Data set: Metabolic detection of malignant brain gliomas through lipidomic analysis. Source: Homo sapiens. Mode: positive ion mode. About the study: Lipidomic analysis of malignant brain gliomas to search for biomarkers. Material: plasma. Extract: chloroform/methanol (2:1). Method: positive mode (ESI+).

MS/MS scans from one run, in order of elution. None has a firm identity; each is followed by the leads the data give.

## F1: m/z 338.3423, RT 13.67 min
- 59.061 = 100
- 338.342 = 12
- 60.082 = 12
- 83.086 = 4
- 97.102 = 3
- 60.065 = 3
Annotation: Composition C22H44NO+; not identified further. A better scan would help confirm this. Some main peaks are unassigned, so the spectrum may be mixed.

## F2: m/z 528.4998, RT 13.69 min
- 59.061 = 100
- 71.086 = 45 [C5H11+]
- 85.102 = 41 [C6H13+]
- 57.071 = 39 [C4H9+]
- 129.055 = 30 [C6H9O3+]
- 101.060 = 21 [C5H9O2+]
- 111.044 = 17 [C6H7O2+]
- 92.091 = 11
- 311.257 = 8
- 147.066 = 8 [C6H11O4+]
Annotation: Ion C32H66NO4+, likely [M+NH4]+ of C32H62O4; structure open. Class: Fatty Acyls. (p = 0.91).
Ranked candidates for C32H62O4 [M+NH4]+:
bis(11-methyldodecyl) hexanedioate, CC(C)CCCCCCCCCCOC(=O)CCCCC(=O)OCCCCCCCCCCC(C)C: 0.16
ditridecyl hexanedioate, CCCCCCCCCCCCCOC(=O)CCCCC(=O)OCCCCCCCCCCCCC: 0.12
something else: 0.72

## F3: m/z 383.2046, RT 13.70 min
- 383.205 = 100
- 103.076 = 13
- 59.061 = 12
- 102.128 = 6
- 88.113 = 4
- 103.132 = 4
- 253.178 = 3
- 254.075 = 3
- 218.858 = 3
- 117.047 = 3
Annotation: Ion formula probably C18H32NaO7+. A better scan would help confirm this.

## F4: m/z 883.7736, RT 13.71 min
- 883.773 = 100 [C55H104NaO6+ (precursor)]
- 95.086 = 15 [C7H11+]
- 92.091 = 7
- 81.071 = 6 [C6H9+]
- 109.101 = 5 [C8H13+]
- 85.102 = 5 [C6H13+]
- 605.545 = 5
- 71.086 = 4 [C5H11+]
- 171.179 = 4
- 112.132 = 3
Annotation: Ion C55H104NaO6+, likely [M+Na]+ of C55H104O6; structure open. Class: Glycerolipids. A better scan would help confirm this. (p = 0.89)

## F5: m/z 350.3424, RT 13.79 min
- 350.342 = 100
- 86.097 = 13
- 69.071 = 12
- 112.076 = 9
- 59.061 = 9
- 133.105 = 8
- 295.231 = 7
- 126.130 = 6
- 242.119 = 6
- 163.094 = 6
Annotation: Ion C23H44NO+, likely [M+H]+ of C23H43NO; structure open.

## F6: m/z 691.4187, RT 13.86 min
- 413.267 = 100 [C24H38NaO4+]
- 301.141 = 61 [C16H22NaO4+]
- 414.269 = 11
- 522.416 = 5
- 429.027 = 5
- 356.814 = 5
- 114.866 = 5
- 292.217 = 5
- 189.016 = 5 [C8H6NaO4+]
- 262.003 = 5
Annotation: Ion C40H60NaO8+, likely [M+Na]+ of C40H60O8; structure open. (p = 0.76).
Ranked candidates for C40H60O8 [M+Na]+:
CCC(C)C(=O)c1c(O)c(CC=C(C)C)c(O)c(C(CCCCC(C)C)c2c(O)c(CC=C(C)C)c(O)c(C(O)C(C)CC)c2O)c1O (in silico): 0.14
something else: 0.86

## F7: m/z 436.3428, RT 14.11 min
- 149.024 = 100 [C8H5O3+]
- 167.034 = 16 [C8H7O4+]
- 88.113 = 14
- 71.086 = 11 [C5H11+]
- 57.071 = 4 [C4H9+]
Annotation: Ion C26H46NO4+, likely [M+NH4]+ of C26H42O4; structure open. Class: Benzene and substituted derivatives. (p = 0.92).
Ranked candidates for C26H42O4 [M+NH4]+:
Dinonyl phthalate, CCCCCCCCCOC(=O)c1ccccc1C(=O)OCCCCCCCCC: 0.11
Octyl decyl phthalate, CCCCCCCCCCOC(=O)c1ccccc1C(=O)OCCCCCCCC: 0.05
1-O-heptyl 2-O-undecyl benzene-1,2-dicarboxylate, CCCCCCCCCCCOC(=O)c1ccccc1C(=O)OCCCCCCC: 0.04
bis(2-ethylheptyl) benzene-1,2-dicarboxylate, CCCCCC(CC)COC(=O)c1ccccc1C(=O)OCC(CC)CCCCC: 0.03
something else: 0.77

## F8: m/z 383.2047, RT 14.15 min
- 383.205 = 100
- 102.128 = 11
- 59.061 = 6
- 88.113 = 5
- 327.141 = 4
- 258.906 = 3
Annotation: Ion formula probably C18H32NaO7+. A better scan would help confirm this.
